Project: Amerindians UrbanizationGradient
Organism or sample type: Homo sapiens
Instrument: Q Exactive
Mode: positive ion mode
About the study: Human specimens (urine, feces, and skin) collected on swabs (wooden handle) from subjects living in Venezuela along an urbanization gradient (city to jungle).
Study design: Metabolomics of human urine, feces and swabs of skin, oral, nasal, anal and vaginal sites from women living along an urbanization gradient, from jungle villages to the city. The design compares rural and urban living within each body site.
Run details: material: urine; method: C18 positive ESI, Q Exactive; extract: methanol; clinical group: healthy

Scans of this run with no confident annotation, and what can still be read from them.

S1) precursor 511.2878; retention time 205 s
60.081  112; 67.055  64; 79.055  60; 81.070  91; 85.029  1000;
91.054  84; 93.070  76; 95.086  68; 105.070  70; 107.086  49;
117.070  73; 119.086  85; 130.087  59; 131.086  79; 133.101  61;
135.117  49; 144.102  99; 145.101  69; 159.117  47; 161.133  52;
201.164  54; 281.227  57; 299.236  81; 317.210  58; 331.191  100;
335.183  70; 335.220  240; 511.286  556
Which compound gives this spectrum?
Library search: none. Formula candidates: C22H43N2O11+ (score 0.10, explains 100%). By mass alone: 85.029 C4H5O2+, 81.070 C6H9+, 60.081 C3H10N+. Often a marker: 85.029 (the acylcarnitine marker); isomers are possible.

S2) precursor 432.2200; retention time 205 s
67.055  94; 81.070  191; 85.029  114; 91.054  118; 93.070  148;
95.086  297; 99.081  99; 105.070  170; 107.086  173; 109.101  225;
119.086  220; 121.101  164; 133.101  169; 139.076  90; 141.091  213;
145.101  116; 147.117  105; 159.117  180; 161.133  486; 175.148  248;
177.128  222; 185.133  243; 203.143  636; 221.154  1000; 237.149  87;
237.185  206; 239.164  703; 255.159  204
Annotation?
Likely formula C20H30O9 ([M+NH4]+, ion C20H34NO9+). Confidence 0.80.

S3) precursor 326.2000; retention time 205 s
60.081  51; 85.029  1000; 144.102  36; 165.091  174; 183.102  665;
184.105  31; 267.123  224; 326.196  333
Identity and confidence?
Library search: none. No confident formula. By mass alone: 85.029 C4H5O2+, 60.081 C3H10N+. Often a marker: 85.029 (the acylcarnitine marker); isomers are possible.

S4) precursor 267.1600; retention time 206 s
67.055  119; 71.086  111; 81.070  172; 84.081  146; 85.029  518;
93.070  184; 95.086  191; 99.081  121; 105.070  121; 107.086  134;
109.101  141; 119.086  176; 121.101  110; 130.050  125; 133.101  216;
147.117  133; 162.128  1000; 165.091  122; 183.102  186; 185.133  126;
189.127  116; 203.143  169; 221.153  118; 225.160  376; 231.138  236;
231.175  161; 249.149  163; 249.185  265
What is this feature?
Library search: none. No confident formula. Mass differences fit H2O to 249.149, 2 H2O to 231.138, CH2O2 + H2O to 203.143. By mass alone: 162.128 C11H16N+, 95.086 C7H11+, 85.029 C4H5O2+.

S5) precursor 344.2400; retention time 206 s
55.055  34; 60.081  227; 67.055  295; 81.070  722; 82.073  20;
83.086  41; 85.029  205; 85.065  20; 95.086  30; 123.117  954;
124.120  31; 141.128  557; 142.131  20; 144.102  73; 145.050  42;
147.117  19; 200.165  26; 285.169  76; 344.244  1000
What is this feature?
Best ion formula, uncertain: C18H34NO5+. Confidence 0.79.

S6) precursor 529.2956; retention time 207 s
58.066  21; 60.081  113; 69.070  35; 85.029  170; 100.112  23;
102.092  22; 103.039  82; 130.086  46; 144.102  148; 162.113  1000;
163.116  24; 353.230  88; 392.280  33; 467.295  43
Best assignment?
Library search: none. Formula candidates: C26H45N2O7S+ (score 0.15, explains 100%). By mass alone: 103.039 C4H7O3+, 85.029 C4H5O2+, 60.081 C3H10N+. Often a marker: 85.029 (the acylcarnitine marker); isomers are possible.

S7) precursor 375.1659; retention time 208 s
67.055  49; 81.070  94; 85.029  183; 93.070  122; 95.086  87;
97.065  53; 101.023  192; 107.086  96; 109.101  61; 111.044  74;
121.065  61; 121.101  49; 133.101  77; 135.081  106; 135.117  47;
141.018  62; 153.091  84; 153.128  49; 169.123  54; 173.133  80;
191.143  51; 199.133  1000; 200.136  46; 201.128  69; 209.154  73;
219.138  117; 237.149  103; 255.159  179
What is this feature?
Likely formula C17H26O9 ([M+H]+, ion C17H27O9+). Confidence 0.79.
Ranked candidates for C17H26O9 [M+H]+: 0.14 COC(=O)C1C(C=C(C)COC2OC(C(=O)O)C(O)C(O)C2O)C1(C)C; 0.03 CC(C)C1CCC(COC2OC(C(=O)O)C(O)C(O)C2O)C(C=O)=C1O (in silico); 0.83 other

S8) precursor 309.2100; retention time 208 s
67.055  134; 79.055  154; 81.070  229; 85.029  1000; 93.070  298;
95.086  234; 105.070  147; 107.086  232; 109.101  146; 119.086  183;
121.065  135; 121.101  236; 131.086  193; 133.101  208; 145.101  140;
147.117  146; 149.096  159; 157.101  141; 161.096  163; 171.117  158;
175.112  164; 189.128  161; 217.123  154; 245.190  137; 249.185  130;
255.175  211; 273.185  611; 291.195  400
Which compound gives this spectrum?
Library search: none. No confident formula. By mass alone: 95.086 C7H11+, 93.070 C7H9+, 85.029 C4H5O2+.

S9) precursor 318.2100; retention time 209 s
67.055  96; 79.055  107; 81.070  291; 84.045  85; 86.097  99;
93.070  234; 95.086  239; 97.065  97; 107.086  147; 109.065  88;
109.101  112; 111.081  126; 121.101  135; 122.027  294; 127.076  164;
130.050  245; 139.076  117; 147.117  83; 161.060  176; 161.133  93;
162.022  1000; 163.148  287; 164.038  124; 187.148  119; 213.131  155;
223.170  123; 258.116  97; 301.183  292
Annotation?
Best ion formula, uncertain: C16H32NO3S+. Confidence 0.76.

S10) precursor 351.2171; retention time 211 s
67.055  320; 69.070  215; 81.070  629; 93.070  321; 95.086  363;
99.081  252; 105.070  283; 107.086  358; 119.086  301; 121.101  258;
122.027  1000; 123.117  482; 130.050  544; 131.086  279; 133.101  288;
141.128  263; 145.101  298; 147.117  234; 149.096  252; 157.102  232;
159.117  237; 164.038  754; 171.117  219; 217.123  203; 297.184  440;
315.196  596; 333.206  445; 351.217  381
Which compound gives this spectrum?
Composition C20H31O5+; not identified further. Confidence 0.99.

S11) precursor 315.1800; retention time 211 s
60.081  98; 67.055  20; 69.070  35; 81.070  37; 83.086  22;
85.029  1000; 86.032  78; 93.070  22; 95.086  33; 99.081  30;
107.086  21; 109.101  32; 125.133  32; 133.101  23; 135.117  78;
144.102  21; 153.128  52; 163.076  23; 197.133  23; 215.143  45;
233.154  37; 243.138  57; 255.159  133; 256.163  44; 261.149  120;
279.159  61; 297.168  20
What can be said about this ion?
Best ion formula, uncertain: C16H27O6+. This ion alone may not settle the call. Confidence 0.73.

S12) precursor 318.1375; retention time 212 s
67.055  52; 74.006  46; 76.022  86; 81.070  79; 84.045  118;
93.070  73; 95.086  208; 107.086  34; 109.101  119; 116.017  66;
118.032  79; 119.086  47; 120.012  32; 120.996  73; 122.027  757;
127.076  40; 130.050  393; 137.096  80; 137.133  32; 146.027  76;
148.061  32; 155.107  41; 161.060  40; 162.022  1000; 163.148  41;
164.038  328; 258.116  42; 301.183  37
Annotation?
Best ion formula, uncertain: C14H24NO5S+. Confidence 0.53.

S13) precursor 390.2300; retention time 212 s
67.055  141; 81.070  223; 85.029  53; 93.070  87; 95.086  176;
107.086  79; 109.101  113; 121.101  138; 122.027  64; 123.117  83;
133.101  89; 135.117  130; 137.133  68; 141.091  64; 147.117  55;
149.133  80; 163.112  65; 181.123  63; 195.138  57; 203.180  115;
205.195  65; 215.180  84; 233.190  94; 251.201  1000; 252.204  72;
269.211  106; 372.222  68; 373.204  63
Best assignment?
Best ion formula, uncertain: C22H32NO5+. Confidence 0.77.

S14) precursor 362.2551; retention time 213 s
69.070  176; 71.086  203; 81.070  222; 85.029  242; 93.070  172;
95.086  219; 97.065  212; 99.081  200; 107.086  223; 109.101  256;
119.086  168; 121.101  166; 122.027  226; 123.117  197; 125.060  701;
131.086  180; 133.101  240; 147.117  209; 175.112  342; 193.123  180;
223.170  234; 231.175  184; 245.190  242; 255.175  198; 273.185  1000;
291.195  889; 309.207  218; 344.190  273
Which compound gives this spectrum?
Best ion formula, uncertain: C18H36NO6+. A better scan would help confirm this. Confidence 0.72.

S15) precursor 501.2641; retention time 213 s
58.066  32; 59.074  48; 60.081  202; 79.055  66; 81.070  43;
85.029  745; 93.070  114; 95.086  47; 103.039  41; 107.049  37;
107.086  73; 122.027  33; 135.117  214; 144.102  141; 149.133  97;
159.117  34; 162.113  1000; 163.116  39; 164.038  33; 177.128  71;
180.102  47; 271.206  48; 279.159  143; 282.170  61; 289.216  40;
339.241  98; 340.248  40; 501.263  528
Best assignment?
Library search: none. No confident formula. By mass alone: 135.117 C10H15+, 85.029 C4H5O2+, 60.081 C3H10N+. Often a marker: 85.029 (the acylcarnitine marker); isomers are possible.
